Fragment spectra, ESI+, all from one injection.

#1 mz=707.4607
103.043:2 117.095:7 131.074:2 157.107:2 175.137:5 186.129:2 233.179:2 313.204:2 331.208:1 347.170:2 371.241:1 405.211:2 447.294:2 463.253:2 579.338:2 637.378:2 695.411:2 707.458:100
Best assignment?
Best ion formula, uncertain: C34H68NaO13+. A better scan would help confirm this. Eluted at 487 s.

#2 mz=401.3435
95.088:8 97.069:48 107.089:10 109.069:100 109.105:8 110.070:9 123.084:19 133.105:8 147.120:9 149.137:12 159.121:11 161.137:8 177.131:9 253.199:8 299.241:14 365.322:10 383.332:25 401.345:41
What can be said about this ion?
Ion C27H45O2+, likely [M+H]+ of C27H44O2; structure open. Much of the strong signal is not assigned to this ion. Eluted at 490 s.

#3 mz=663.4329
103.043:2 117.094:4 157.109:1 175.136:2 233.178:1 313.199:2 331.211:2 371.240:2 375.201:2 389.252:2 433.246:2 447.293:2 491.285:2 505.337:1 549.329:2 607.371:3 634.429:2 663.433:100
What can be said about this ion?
Precursor loses C4H8 to 607.371. Eluted at 492 s.

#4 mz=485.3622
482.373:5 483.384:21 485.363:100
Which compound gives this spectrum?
Composition C29H50NaO4+; not identified further. This ion alone may not settle the call. Eluted at 497 s.

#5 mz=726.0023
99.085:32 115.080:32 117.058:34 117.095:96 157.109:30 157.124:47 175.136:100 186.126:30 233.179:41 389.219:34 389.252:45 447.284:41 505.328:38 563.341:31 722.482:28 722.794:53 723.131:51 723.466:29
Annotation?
Unknown. Eluted at 528 s.

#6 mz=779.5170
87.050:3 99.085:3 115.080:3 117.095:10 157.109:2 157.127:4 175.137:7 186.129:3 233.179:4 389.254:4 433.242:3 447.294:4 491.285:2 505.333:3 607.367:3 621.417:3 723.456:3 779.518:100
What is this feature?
Precursor loses C4H8 to 723.456. Eluted at 532 s.

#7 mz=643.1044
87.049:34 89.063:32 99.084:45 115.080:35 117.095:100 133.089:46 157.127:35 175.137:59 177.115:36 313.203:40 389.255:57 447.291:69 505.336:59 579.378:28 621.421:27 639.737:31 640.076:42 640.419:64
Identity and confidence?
No annotation. Eluted at 536 s.

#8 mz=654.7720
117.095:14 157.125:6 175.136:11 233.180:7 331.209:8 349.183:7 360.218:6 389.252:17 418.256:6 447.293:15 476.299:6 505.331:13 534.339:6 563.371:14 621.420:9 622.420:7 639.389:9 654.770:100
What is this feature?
No annotation. Eluted at 563 s.

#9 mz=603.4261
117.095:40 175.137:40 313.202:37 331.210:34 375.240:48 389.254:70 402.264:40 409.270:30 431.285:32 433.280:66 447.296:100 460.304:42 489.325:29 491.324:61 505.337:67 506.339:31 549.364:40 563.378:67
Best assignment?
Ranked ion formulas (unconfirmed): C31H59N2O9+ (score 0.12, explains 72%). Eluted at 600 s.

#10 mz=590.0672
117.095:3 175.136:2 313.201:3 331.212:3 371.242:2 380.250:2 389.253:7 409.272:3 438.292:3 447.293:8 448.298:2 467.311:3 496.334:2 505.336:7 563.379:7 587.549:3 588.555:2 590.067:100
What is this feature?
Reads as inorganic or metal-containing ion. A better scan would help confirm this. Eluted at 603 s.

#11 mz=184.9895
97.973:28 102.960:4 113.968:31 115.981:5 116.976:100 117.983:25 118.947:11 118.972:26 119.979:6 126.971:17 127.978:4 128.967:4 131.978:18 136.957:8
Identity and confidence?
Reads as inorganic or metal-containing ion. Eluted at 745 s.

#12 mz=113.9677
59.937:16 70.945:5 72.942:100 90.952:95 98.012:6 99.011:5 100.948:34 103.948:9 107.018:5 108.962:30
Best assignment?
Reads as inorganic or metal-containing ion. Eluted at 746 s.

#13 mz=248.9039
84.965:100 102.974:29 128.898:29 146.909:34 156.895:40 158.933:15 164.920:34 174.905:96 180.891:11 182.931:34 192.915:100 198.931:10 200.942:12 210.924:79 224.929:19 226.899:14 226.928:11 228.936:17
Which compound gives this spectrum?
Reads as inorganic or metal-containing ion. Eluted at 746 s.

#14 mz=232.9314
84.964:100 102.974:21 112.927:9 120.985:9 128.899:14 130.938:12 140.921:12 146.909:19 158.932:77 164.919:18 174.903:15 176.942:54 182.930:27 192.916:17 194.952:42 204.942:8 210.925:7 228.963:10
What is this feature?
Reads as inorganic or metal-containing ion. Eluted at 749 s.

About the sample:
Sample origin: Mus musculus
MS platform: impact
Study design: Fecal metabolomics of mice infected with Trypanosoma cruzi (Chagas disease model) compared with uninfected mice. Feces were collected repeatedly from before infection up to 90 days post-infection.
Sample metadata: infection phase: post; latitude and longitude as deposited: 32.84 N, 117.26 W; time: day 21 post-infection; method: LC-MS C18 positive ESI, maXis Impact; material: feces; extract: 50% methanol; health: Chagas disease (infected); treatment: Trypanosoma cruzi infection (CL+Luc)
